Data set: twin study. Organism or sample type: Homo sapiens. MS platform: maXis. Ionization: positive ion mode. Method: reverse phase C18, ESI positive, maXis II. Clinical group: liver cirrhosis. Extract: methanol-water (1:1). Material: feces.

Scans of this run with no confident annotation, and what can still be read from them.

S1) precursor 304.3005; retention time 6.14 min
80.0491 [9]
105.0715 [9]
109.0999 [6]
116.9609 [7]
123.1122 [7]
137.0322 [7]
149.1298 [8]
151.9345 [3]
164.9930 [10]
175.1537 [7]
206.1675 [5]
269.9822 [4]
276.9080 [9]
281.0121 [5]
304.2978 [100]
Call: Ion formula C21H38N+; adduct and structure open. A better scan would help confirm this.

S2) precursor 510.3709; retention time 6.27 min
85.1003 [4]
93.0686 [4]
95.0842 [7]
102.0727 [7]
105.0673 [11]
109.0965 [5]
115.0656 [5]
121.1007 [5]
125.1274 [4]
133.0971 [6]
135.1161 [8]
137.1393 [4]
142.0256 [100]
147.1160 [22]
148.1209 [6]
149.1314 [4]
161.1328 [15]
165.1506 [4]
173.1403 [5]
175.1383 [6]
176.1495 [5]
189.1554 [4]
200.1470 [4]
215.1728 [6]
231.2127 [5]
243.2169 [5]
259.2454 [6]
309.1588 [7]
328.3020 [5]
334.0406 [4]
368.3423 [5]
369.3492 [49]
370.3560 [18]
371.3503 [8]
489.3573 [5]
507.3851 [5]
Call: [M+H]+ of C29H52NO4P; probably CC(C)CCCC(C)C1CCC2C3CC=C4CC(OP(=O)(O)OCCN)CCC4(C)C3CCC12C or a near isomer. Likely class: Steroids and steroid derivatives. Confidence 0.75.
Peak assignments: 85.1003 = C6H13+; 93.0686 = C7H9+; 95.0842 = C7H11+; 121.1007 = C9H13+; 135.1161 = C10H15+; 142.0256 = C2H9NO4P+; 147.1160 = C11H15+; 149.1314 = C11H17+; 161.1328 = C12H17+; 309.1588 = C17H26O3P+; 369.3492 = C27H45+
Structure candidates, most likely first: CC(C)CCCC(C)C1CCC2C3CC=C4CC(OP(=O)(O)OCCN)CCC4(C)C3CCC12C as [M+H]+, p=0.22; CC(C)CCCC(C)C1CCC2C3CC=C4CC(OP5(=O)OCCO5)CCC4(C)C3CCC12C as [M+NH4]+, p=0.07; not listed, p=0.71

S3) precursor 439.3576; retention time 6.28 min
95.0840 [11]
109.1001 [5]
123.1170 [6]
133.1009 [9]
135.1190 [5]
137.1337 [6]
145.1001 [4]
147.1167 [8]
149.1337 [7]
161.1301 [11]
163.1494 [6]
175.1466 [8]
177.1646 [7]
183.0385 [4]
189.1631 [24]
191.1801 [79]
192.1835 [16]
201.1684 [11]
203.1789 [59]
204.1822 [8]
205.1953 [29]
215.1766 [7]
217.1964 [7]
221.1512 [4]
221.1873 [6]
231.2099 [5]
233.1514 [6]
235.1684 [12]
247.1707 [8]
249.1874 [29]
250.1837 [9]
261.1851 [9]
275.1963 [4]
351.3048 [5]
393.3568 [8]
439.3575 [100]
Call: Ion formula C30H47O2+; adduct and structure open. A better scan would help confirm this.

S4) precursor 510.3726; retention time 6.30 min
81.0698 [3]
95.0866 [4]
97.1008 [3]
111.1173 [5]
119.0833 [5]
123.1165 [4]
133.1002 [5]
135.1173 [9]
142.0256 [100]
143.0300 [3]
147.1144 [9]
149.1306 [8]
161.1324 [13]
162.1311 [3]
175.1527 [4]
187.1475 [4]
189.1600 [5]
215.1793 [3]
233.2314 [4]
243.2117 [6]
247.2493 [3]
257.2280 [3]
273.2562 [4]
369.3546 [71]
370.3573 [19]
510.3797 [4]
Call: [M+H]+ of C29H52NO4P; probably CC(C)CCCC(C)C1CCC2C3CC=C4CC(OP(=O)(O)OCCN)CCC4(C)C3CCC12C or a near isomer. Likely class: Steroids and steroid derivatives. Confidence 0.75.
Peak assignments: 111.1173 = C8H15+; 133.1002 = C10H13+; 135.1173 = C10H15+; 142.0256 = C2H9NO4P+; 161.1324 = C12H17+
Structure candidates for C29H52NO4P [M+H]+, most likely first: CC(C)CCCC(C)C1CCC2C3CC=C4CC(OP(=O)(O)OCCN)CCC4(C)C3CCC12C, p=0.35; not listed, p=0.65

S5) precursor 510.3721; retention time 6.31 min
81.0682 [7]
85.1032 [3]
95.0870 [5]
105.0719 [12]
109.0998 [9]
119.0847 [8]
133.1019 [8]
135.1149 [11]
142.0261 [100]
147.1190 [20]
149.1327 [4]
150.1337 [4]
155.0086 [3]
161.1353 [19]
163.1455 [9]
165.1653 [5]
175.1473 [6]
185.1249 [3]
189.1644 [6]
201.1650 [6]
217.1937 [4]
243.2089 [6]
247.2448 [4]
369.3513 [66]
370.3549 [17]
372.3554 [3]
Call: [M+H]+ of C29H52NO4P; probably CC(C)CCCC(C)C1CCC2C3CC=C4CC(OP(=O)(O)OCCN)CCC4(C)C3CCC12C or a near isomer. Likely class: Steroids and steroid derivatives. Confidence 0.74.
Peak assignments: 109.0998 = C8H13+; 119.0847 = C9H11+; 142.0261 = C2H9NO4P+; 149.1327 = C11H17+; 175.1473 = C13H19+; 243.2089 = C18H27+; 369.3513 = C27H45+
Structure candidates for C29H52NO4P [M+H]+, most likely first: CC(C)CCCC(C)C1CCC2C3CC=C4CC(OP(=O)(O)OCCN)CCC4(C)C3CCC12C, p=0.34; not listed, p=0.66

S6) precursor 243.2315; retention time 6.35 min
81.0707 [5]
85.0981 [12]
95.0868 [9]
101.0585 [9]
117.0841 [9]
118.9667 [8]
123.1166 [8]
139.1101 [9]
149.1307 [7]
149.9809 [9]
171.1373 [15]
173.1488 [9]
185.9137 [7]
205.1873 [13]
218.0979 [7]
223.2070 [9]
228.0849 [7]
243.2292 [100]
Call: Likely formula C15H30O2 ([M+H]+, ion C15H31O2+).

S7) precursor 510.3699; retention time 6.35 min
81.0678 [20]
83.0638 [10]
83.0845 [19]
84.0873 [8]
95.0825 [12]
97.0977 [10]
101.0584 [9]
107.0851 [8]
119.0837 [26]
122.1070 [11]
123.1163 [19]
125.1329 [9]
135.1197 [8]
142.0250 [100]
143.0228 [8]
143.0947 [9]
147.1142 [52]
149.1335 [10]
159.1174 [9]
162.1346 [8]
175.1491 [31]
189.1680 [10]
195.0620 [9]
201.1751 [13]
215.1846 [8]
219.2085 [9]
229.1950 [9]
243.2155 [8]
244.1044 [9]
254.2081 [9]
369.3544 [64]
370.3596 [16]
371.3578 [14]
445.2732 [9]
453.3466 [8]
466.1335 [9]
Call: Ion formula C29H53NO4P+; adduct and structure open. A better scan would help confirm this.

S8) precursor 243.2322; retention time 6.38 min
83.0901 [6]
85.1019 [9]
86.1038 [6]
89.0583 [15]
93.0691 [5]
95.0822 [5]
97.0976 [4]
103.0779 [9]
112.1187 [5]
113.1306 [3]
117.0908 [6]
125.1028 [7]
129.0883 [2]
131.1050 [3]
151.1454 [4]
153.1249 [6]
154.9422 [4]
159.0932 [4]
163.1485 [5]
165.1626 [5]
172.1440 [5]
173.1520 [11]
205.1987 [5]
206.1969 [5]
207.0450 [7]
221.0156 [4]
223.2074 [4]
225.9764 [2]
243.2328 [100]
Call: By mass alone: 89.0583 C4H9O2+.

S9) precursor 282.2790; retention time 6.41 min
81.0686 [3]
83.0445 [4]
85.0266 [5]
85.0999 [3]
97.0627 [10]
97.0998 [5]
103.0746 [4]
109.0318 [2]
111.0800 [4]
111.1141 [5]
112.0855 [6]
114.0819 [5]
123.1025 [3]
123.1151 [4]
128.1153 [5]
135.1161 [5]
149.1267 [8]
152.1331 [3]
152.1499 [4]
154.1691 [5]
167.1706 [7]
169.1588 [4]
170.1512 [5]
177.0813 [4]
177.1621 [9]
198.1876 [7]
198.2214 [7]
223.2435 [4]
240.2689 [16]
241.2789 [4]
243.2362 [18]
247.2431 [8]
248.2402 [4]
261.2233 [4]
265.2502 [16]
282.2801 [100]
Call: Best ion formula, uncertain: C18H36NO+.

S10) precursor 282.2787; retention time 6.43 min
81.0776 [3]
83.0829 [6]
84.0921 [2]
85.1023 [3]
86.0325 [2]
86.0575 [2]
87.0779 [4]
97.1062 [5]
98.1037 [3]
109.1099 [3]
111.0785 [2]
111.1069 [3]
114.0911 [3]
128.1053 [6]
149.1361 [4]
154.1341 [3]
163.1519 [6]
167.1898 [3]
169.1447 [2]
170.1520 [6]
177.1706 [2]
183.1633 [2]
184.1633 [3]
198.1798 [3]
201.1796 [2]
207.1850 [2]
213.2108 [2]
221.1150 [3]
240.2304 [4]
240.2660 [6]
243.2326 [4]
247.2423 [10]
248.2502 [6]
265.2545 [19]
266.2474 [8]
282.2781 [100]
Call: Ion formula C18H36NO+; adduct and structure open.

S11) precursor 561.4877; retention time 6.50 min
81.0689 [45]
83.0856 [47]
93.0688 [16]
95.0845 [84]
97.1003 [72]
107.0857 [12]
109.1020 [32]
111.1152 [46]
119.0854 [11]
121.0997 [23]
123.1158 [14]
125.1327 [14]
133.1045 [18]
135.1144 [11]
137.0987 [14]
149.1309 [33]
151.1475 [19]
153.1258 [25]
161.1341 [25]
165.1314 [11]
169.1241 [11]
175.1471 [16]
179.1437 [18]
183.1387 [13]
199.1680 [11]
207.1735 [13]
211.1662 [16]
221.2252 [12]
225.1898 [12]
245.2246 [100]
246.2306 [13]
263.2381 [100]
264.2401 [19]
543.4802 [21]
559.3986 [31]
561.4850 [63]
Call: Ion formula C36H65O4+; adduct and structure open. Likely class: Fatty Acyls. Confidence 1.00.
Peak assignments: 81.0689 = C6H9+; 83.0856 = C6H11+; 93.0688 = C7H9+; 95.0845 = C7H11+; 97.1003 = C7H13+; 107.0857 = C8H11+; 119.0854 = C9H11+; 121.0997 = C9H13+; 123.1158 = C9H15+; 125.1327 = C9H17+; 151.1475 = C11H19+; 153.1258 = C10H17O+; 175.1471 = C13H19+; 199.1680 = C12H23O2+; 207.1735 = C14H23O+; 221.2252 = C16H29+; 245.2246 = C18H29+; 561.4850 = C36H65O4+ precursor

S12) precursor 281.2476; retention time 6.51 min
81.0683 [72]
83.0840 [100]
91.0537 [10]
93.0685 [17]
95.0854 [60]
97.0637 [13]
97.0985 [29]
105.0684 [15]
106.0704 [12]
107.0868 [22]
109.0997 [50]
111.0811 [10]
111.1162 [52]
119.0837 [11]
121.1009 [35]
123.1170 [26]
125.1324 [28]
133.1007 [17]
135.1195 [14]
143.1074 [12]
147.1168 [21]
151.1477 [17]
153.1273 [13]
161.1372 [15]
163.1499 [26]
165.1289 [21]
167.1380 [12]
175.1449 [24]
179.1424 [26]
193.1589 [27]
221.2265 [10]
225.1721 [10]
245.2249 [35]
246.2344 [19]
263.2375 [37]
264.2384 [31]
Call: Ion formula C18H33O2+; adduct and structure open.

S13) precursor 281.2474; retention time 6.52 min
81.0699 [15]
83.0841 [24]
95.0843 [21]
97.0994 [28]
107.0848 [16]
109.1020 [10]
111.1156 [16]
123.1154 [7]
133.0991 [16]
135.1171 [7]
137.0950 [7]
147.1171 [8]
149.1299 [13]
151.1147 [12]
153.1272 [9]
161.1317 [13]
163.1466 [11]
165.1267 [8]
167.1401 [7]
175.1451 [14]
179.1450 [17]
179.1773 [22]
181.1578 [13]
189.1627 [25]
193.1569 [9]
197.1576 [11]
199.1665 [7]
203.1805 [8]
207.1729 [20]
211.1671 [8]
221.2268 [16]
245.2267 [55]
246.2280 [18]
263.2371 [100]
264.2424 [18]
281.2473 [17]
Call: Ion formula C18H33O2+; adduct and structure open. A better scan would help confirm this. Confidence 0.97.
Peak assignments: 81.0699 = C6H9+; 95.0843 = C7H11+; 107.0848 = C8H11+; 111.1156 = C8H15+; 123.1154 = C9H15+; 135.1171 = C10H15+; 137.0950 = C9H13O+; 147.1171 = C11H15+; 153.1272 = C10H17O+; 163.1466 = C12H19+; 165.1267 = C11H17O+; 181.1578 = C12H21O+; 193.1569 = C13H21O+; 207.1729 = C14H23O+; 221.2268 = C16H29+; 245.2267 = C18H29+; 263.2371 = C18H31O+; 281.2473 = C18H33O2+ precursor

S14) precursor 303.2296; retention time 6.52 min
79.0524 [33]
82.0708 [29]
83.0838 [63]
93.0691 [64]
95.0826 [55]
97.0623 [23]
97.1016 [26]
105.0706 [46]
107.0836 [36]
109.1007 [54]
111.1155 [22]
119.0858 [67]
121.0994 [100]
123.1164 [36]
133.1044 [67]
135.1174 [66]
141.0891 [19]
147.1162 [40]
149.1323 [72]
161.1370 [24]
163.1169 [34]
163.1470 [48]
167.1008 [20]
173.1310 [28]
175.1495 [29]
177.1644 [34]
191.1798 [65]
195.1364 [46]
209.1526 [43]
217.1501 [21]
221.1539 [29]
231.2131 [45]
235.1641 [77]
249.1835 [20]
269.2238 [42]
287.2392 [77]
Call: Ion formula C18H32NaO2+; adduct and structure open. This ion alone may not settle the call.

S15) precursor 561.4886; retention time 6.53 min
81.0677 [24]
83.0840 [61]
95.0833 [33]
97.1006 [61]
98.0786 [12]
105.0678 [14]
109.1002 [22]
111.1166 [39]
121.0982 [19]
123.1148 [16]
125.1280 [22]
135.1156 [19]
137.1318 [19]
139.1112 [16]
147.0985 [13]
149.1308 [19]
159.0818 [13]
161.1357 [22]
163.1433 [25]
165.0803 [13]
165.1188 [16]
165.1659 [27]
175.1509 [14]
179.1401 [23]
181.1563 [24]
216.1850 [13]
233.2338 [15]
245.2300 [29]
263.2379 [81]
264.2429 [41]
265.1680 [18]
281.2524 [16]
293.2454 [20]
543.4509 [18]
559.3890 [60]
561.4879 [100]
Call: Ion formula C36H65O4+; adduct and structure open. Much of the strong signal is not assigned to this ion.

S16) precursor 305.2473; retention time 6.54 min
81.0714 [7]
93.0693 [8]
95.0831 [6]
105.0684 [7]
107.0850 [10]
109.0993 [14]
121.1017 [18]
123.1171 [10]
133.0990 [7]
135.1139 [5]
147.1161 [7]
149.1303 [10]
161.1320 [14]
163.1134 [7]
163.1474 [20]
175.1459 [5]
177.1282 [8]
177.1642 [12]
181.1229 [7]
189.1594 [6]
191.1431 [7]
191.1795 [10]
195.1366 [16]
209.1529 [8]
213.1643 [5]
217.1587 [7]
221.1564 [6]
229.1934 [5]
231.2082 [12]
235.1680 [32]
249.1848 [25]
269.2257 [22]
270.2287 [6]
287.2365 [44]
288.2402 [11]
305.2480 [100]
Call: Likely formula C20H32O2 ([M+H]+, ion C20H33O2+). Confidence 0.84.
Peak assignments: 93.0693 = C7H9+; 107.0850 = C8H11+; 121.1017 = C9H13+; 123.1171 = C9H15+; 147.1161 = C11H15+; 161.1320 = C12H17+; 163.1474 = C12H19+; 177.1642 = C13H21+; 191.1431 = C13H19O+; 191.1795 = C14H23+; 195.1366 = C12H19O2+; 209.1529 = C13H21O2+; 217.1587 = C15H21O+; 229.1934 = C17H25+; 235.1680 = C15H23O2+; 249.1848 = C16H25O2+; 269.2257 = C20H29+; 287.2365 = C20H31O+; 305.2480 = C20H33O2+ precursor
